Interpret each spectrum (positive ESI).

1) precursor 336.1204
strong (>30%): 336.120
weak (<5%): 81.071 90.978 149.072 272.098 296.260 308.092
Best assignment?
Ion formula C18H19NNaO4+; adduct and structure open. Another ion of the same compound would help confirm this. tR 4.7 min.

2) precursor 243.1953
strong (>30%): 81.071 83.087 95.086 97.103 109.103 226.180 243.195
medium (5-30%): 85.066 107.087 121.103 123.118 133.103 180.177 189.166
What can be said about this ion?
Ion C14H27O3+, likely [M+H]+ of C14H26O3; structure open. tR 4.9 min.

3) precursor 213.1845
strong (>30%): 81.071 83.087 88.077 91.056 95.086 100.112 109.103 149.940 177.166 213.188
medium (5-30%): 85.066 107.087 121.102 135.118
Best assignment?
Ion formula C13H25O2+; adduct and structure open. This scan alone may not settle the call. tR 4.8 min.

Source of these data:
MS platform: Q Exactive
Run type: blank
Title: MS Human Habitat Group 4
Accession: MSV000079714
